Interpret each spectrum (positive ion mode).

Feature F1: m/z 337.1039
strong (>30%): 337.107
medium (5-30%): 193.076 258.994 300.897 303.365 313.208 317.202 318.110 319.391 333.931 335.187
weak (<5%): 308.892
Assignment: Best ion formula, uncertain: C18H18NaO5+. This ion alone may not settle the call. Elutes at 5.3 min.

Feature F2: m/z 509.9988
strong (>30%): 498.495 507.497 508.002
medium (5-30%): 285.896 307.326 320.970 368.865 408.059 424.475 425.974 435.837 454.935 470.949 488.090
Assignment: Unassigned. Elutes at 5.2 min.

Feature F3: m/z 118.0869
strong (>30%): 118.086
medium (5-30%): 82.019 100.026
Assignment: Best ion formula, uncertain: C5H12NO2+. Elutes at 5.7 min.

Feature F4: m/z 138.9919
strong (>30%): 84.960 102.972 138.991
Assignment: Reads as calcium adduct ion (CaCH7O5+). A better scan would help confirm this. Elutes at 5.3 min.

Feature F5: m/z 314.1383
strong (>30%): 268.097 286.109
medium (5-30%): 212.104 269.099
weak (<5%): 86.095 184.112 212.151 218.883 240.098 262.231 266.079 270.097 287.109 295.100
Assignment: Likely Coumarin 314, CCOC(=O)c1cc2cc3c4c(c2oc1=O)CCCN4CCC3 (C18H19NO4, [M+H]+). Elutes at 5.0 min.
Peak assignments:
- 286.109 C16H16NO4+ loss of C2H4
- 268.097 C16H14NO3+ loss of C2H6O
Candidates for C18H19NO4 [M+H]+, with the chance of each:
- Coumarin 314, CCOC(=O)c1cc2cc3c4c(c2oc1=O)CCCN4CCC3, p=0.72
- something else, p=0.28

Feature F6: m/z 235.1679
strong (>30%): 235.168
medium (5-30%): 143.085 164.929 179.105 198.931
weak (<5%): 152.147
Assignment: The ion is C15H23O2+. A better scan would help confirm this. Elutes at 5.9 min.

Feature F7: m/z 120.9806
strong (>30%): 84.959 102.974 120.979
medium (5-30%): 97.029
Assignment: Likely inorganic or metal-containing ion. A better scan would help confirm this. Elutes at 5.5 min.

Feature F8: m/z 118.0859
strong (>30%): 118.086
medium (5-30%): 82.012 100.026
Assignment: Best ion formula, uncertain: C5H12NO2+. A better scan would help confirm this. Elutes at 6.0 min.

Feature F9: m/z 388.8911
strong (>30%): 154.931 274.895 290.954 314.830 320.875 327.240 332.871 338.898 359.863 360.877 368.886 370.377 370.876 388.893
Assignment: Precursor loses HF to 368.886. Elutes at 5.4 min.

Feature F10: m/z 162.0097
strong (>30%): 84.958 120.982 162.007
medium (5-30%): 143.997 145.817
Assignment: Likely inorganic or metal-containing ion. A better scan would help confirm this. Elutes at 5.3 min.

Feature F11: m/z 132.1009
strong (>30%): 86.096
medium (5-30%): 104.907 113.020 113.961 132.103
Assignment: C6H14NO2+; most likely C6H13NO2 as [M+H]+. No structure assigned. Elutes at 5.1 min.
Peak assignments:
- 132.103 C6H14NO2+ (precursor)
- 86.096 C5H12N+ loss of CH2O2
Candidates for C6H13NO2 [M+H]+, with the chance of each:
- Isoleucine, CCC(C)C(N)C(=O)O, p=0.27
- Leucine, CC(C)CC(N)C(=O)O, p=0.04
- something else, p=0.69

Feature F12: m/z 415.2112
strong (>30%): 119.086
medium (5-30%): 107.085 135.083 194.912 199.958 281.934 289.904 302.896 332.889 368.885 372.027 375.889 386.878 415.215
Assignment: Best ion formula, uncertain: C24H31O6+. Some main peaks are unassigned, so the spectrum may be mixed. Elutes at 5.2 min.

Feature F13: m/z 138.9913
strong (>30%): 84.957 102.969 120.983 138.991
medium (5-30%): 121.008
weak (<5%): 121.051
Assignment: Reads as calcium adduct ion (CaCH7O5+). Elutes at 5.8 min.

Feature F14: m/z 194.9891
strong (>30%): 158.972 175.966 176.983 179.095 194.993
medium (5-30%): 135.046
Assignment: Best ion formula, uncertain: C6H4NaO6+. A better scan would help confirm this. Elutes at 5.8 min.

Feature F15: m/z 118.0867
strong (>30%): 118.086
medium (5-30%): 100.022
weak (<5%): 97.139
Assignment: Best ion formula, uncertain: C5H12NO2+. A better scan would help confirm this. Elutes at 5.8 min.

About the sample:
Acquired on: maXis
This injection: run type: pooled QC; method: C18 reverse phase, ESI positive, maXis
Study: Shiseido skin samples
MassIVE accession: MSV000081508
